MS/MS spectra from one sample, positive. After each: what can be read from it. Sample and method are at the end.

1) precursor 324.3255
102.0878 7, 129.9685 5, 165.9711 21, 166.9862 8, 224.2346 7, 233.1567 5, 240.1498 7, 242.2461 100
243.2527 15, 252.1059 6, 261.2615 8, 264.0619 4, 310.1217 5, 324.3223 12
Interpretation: Ion C21H42NO+, likely [M+H]+ of C21H41NO; structure open. A better scan would help confirm this. (p = 0.83). RT = 8.0 min.
Peak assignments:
- 242.2461 = C15H32NO+ (loss of C6H10)
- 324.3223 = precursor

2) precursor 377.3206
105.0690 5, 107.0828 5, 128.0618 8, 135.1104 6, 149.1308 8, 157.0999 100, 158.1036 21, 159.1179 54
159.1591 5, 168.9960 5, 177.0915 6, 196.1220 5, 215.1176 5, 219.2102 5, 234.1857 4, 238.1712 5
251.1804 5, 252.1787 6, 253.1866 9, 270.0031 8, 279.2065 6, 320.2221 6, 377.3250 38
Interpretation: Composition C28H41+; not identified further. A better scan would help confirm this. (p = 0.90). RT = 8.1 min.
Peak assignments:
- 105.0690 = C8H9+
- 157.0999 = C12H13+
- 219.2102 = C16H27+ (loss of C12H14)
- 251.1804 = C19H23+ (loss of C9H18)

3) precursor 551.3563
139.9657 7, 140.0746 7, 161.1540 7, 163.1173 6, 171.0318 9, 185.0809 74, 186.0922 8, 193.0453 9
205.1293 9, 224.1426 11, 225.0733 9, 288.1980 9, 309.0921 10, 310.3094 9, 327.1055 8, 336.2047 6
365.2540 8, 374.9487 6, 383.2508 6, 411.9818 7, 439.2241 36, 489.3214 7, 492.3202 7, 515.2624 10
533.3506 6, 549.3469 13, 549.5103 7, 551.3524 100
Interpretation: Ion C29H52NaO8+, likely [M+Na]+ of C29H52O8; structure open. A better scan would help confirm this. (p = 0.73). RT = 8.1 min.
Peak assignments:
- 161.1540 = C9H21O2+
- 185.0809 = C9H13O4+
- 193.0453 = C8H10NaO4+
- 225.0733 = C9H14NaO5+
- 309.0921 = C13H18NaO7+
- 327.1055 = C13H20NaO8+
- 365.2540 = C18H37O7+ (loss of C11H15NaO)
- 551.3524 = precursor

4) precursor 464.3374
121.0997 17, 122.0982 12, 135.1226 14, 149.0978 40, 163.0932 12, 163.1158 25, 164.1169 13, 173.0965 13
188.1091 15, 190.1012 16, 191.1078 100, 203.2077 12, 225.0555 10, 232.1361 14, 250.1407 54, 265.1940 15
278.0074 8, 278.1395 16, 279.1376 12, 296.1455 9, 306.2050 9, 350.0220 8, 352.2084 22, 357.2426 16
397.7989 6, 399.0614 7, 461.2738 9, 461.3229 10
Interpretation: Best ion formula, uncertain: C27H46NO5+. A better scan would help confirm this. Some main peaks are unassigned, so the spectrum may be mixed. RT = 7.9 min

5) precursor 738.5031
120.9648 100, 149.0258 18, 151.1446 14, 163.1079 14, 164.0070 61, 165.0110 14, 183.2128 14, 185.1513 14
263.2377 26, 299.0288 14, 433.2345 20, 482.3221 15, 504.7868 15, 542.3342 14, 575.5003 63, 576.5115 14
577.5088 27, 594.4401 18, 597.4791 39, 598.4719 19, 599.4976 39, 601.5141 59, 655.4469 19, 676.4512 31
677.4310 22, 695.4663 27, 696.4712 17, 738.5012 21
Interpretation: Best ion formula, uncertain: C39H74NNaO8P+. Class: Glycerophospholipids. (p = 0.60). RT = 8.2 min.
Peak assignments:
- 163.1079 = C9H16NaO+
- 164.0070 = C2H8NNaO4P+
- 263.2377 = C18H31O+
- 482.3221 = C23H49NO7P+
- 599.4976 = C37H68NaO4+ (loss of C2H6NO4P)
- 601.5141 = C37H70NaO4+ (loss of C2H4NO4P)
- 695.4663 = C37H69NaO8P+ (loss of C2H5N)
- 738.5012 = precursor

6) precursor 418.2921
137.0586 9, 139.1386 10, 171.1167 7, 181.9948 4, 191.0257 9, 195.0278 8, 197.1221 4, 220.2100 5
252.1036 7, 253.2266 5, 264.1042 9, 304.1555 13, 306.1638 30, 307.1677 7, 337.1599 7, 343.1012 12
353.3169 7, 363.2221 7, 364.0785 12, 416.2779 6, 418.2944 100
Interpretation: Best ion formula, uncertain: C23H41NNaO4+. This ion alone may not settle the call. RT = 7.6 min

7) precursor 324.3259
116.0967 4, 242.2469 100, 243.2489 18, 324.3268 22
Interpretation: Ion C21H42NO+, likely [M+H]+ of C21H41NO; structure open. A better scan would help confirm this. (p = 0.83). RT = 8.1 min.
Peak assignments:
- 242.2469 = C15H32NO+ (loss of C6H10)
- 324.3268 = precursor

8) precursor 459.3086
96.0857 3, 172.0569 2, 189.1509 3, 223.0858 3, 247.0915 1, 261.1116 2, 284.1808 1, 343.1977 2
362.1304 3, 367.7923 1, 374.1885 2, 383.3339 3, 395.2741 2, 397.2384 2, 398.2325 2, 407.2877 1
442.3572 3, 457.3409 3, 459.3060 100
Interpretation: Best ion formula, uncertain: C28H43O5+. A better scan would help confirm this. RT = 7.5 min

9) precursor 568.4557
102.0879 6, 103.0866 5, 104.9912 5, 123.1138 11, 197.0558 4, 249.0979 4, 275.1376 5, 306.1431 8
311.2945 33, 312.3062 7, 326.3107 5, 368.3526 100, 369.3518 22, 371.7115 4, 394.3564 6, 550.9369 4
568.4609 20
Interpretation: Best ion formula, uncertain: C33H62NO6+. A better scan would help confirm this. (p = 0.74). RT = 7.4 min.
Peak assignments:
- 311.2945 = C20H39O2+
- 368.3526 = C23H46NO2+
- 568.4609 = precursor

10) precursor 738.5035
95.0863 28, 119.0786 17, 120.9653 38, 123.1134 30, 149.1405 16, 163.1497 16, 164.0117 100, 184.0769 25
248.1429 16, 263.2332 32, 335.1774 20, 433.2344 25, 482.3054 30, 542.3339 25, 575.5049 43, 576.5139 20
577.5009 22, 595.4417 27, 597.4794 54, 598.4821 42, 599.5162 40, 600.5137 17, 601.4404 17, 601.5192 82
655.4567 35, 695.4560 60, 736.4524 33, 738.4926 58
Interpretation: Best ion formula, uncertain: C39H74NNaO8P+. Class: Glycerophospholipids. (p = 0.58). RT = 8.2 min.
Peak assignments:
- 95.0863 = C7H11+
- 248.1429 = C18H18N+
- 263.2332 = C16H32NaO+
- 575.5049 = C37H67O4+ (loss of C2H7NNaO4P)
- 595.4417 = C33H65NaO5P+ (loss of C6H9NO3)
- 695.4560 = C37H69NaO8P+ (loss of C2H5N)

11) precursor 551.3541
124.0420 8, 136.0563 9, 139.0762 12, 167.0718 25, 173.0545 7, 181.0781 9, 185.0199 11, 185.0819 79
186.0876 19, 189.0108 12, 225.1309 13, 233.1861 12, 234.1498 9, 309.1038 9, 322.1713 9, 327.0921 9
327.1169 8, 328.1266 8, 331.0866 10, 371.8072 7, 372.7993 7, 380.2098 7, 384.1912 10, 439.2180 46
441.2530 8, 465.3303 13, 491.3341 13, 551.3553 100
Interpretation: Best ion formula, uncertain: C29H52NaO8+. A better scan would help confirm this. RT = 8.1 min

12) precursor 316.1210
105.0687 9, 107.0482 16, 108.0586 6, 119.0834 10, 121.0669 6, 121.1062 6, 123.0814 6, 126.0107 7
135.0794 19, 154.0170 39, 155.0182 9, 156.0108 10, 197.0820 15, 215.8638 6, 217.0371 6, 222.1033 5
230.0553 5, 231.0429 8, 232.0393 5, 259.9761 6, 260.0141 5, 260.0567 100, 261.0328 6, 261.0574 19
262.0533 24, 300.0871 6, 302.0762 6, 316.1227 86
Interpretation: Likely Bumetrizole, Cc1cc(-n2nc3ccc(Cl)cc3n2)c(O)c(C(C)(C)C)c1 (C17H18ClN3O, [M+H]+). Class: Azoles. (p = 0.83). RT = 8.2 min.
Peak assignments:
- 105.0687 = C8H9+
- 107.0482 = C7H7O+
- 123.0814 = C8H11O+ (loss of C9H8ClN3)
- 126.0107 = C6H5ClN+ (loss of C11H14N2O)
- 135.0794 = C9H11O+ (loss of C8H8ClN3)
- 154.0170 = C6H5ClN3+ (loss of C11H14O)
- 197.0820 = C10H14ClN2+ (loss of C7H5NO)
- 260.0567 = C13H11ClN3O+ (loss of C4H8)
- 300.0871 = C16H15ClN3O+ (loss of CH4)
- 316.1227 = precursor
Chance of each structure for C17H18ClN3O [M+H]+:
- Bumetrizole, Cc1cc(-n2nc3ccc(Cl)cc3n2)c(O)c(C(C)(C)C)c1 83%
- not listed 17%

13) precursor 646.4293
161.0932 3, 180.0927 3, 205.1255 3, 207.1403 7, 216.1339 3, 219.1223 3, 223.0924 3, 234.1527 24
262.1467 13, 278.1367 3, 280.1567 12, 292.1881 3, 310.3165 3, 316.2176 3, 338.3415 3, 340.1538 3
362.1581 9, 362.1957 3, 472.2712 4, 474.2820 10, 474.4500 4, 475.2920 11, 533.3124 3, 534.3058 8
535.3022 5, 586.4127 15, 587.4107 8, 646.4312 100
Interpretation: Best ion formula, uncertain: C35H61NNaO8+. A better scan would help confirm this. (p = 0.72). RT = 8.3 min.
Peak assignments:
- 161.0932 = C9H14NaO+
- 216.1339 = C12H19NNaO+
- 219.1223 = C10H19O5+
- 223.0924 = C10H16NaO4+
- 338.3415 = C22H44NO+
- 362.1581 = C17H25NNaO6+
- 474.2820 = C25H41NNaO6+ (loss of C10H20O2)
- 534.3058 = C27H45NNaO8+ (loss of C8H16)
- 586.4127 = C35H56NO6+ (loss of H5NaO2)
- 646.4312 = precursor

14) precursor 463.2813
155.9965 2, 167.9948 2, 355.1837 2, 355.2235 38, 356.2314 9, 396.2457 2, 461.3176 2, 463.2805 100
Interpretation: Ion C28H40NaO4+, likely [M+Na]+ of C28H40O4; structure open. (p = 0.73). RT = 7.8 min.
Chance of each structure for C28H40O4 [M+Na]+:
- Jiangxienone, CC(C)C(C)C=CC(C)C1CCC2C(=CC(=O)OC3(C)CCC=CC3=O)C(=O)CCC21C 48%
- not listed 52%

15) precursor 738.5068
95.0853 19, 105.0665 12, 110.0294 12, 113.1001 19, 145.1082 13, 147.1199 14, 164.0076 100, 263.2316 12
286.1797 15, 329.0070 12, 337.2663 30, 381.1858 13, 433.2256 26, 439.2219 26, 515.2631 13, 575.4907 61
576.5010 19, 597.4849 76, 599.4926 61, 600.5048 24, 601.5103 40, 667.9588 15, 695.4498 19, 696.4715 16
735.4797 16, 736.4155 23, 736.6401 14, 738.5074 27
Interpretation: Likely the lipid PE 34:2 (C39H74NO8P, [M+Na]+). This ion alone may not settle the call. (p = 0.77). RT = 8.0 min.
Peak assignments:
- 95.0853 = C7H11+
- 164.0076 = C2H8NNaO4P+
- 286.1797 = C18H24NO2+
- 439.2219 = C21H37NaO6P+
- 738.5074 = precursor

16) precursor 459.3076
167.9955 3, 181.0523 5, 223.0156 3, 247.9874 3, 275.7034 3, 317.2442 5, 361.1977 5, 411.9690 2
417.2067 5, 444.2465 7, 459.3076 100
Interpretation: Best ion formula, uncertain: C28H43O5+. A better scan would help confirm this. RT = 7.5 min

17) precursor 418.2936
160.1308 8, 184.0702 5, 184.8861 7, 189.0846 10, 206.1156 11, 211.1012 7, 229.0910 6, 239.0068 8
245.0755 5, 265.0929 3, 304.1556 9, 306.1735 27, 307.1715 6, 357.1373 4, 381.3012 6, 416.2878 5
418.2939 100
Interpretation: Best ion formula, uncertain: C23H41NNaO4+. This ion alone may not settle the call. RT = 7.7 min

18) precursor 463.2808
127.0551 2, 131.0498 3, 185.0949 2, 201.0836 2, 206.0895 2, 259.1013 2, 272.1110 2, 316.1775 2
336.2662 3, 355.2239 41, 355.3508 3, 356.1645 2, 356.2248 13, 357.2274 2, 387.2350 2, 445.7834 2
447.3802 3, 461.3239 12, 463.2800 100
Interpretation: Ion C28H40NaO4+, likely [M+Na]+ of C28H40O4; structure open. This ion alone may not settle the call. (p = 0.80). RT = 7.8 min.
Peak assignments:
- 127.0551 = C10H7+
- 131.0498 = C9H7O+
- 185.0949 = C13H13O+
- 463.2800 = precursor

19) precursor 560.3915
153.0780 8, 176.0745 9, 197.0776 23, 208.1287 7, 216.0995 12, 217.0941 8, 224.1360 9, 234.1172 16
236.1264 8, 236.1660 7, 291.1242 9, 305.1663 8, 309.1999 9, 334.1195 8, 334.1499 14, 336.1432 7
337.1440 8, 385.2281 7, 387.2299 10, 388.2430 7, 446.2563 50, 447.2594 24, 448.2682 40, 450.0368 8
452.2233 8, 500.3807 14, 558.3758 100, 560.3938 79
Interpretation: Best ion formula, uncertain: C31H55NNaO6+. A better scan would help confirm this. RT = 8.3 min

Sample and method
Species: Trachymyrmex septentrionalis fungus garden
MS platform: maXis
This injection: extract: DCM:MeOH 2:1; method: C18 UHPLC, maXis Q-TOF ESI; material: fungus garden
Study: 20180213 NSF FGA metadata MassIVE
